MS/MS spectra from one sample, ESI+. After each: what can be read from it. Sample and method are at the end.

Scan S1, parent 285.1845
#1 285.1847:100.0 "C19H25O2+ precursor"
#2 225.1633:49.4 "C17H21+ (C2H4O2 lost)"
#3 183.1161:15.4 "C14H15+ (C5H10O2 lost)"
#4 123.0438:10.0 "C7H7O2+ (C12H18 lost)"
#5 173.0947:9.5
#6 107.0857:8.1 "C8H11+ (C11H14O2 lost)"
#7 168.0941:8.1 "C13H12+•"
#8 169.1016:8.1 "C13H13+ (C6H12O2 lost)"
#9 70.9192:6.9
#10 254.8297:6.8
#11 194.0725:6.8
#12 74.9346:6.5
#13 99.1112:6.2
#14 57.0671:6.1
Composition C19H25O2+; not identified further. A better scan would help confirm this. Confidence 0.94. Eluted at 3.6 min.

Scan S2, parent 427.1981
#1 120.0806:100.0 "C8H10N+"
#2 234.1239:55.2 "C12H16N3O2+ (C10H11NO3 lost)"
#3 217.0983:18.2
#4 86.0966:12.2 "C5H12N+"
#5 130.0652:11.9 "C9H8N+"
#6 175.0875:11.7
#7 72.0812:10.4 "C4H10N+"
#8 166.0866:9.8 "C9H12NO2+"
#9 374.6725:8.8
#10 172.0767:7.9
#11 250.2437:7.4
#12 66.9503:6.2
#13 55.9359:6.2
[M+H]+ of C22H26N4O5; probably Asn-Phe-Phe, NC(=O)CC(N)C(=O)NC(Cc1ccccc1)C(=O)NC(Cc1ccccc1)C(=O)O or a near isomer. Confidence 0.73. Eluted at 3.2 min.
Chance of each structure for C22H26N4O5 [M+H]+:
- Asn-Phe-Phe, NC(=O)CC(N)C(=O)NC(Cc1ccccc1)C(=O)NC(Cc1ccccc1)C(=O)O (0.73)
- not listed (0.27)

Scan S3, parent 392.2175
#1 233.1288:100.0 "C13H17N2O2+ (C7H13NO3 lost)"
#2 146.0963:48.0 "C10H12N+"
#3 120.0807:41.8 "C8H10N+"
#4 86.0964:23.8 "C5H12N+"
#5 162.0910:10.5 "C10H12NO+"
#6 261.1224:9.5 "C14H17N2O3+ (C6H13NO2 lost)"
#7 86.0601:8.7 "C4H8NO+"
#8 234.1323:6.9
#9 233.1652:5.3 "C14H21N2O+ (C6H9NO4 lost)"
#10 70.0656:5.1 "C4H8N+"
#11 127.9491:4.8
#12 151.8116:4.8
Ion C20H30N3O5+, likely [M+H]+ of C20H29N3O5; structure open. Confidence 0.88. Eluted at 3.4 min.

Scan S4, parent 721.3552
#1 70.0655:100.0 "C4H8N+"
#2 227.1026:85.9 "C10H15N2O4+"
#3 120.0805:42.6 "C8H10N+"
#4 199.1075:36.7 "C9H15N2O3+"
#5 86.0965:32.8 "C5H12N+"
#6 136.0757:29.8 "C8H10NO+"
#7 283.1440:12.1 "C17H19N2O2+"
#8 340.1860:11.4 "C16H26N3O5+"
#9 314.7589:10.4
#10 84.0809:10.2 "C5H10N+"
#11 333.9537:7.5
#12 169.0981:7.2
#13 67.9217:6.3
#14 50.0071:5.3
Best ion formula, uncertain: C37H49N6O9+. Confidence 0.77. Eluted at 3.7 min.

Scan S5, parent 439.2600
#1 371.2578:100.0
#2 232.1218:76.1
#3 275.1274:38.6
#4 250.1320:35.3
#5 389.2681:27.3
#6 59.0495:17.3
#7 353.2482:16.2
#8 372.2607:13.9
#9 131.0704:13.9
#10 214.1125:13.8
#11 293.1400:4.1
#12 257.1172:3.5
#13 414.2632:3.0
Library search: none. No formula scored well. By mass alone: 131.0704 C6H11O3+, 59.0495 C3H7O+. Eluted at 4.2 min.

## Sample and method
Organism or sample type: Rattus
MS platform: Q Exactive
Preparation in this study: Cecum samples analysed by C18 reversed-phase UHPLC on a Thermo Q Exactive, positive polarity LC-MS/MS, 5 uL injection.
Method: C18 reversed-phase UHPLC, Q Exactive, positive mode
Material: cecum
Project: SEED - Rat Cecum
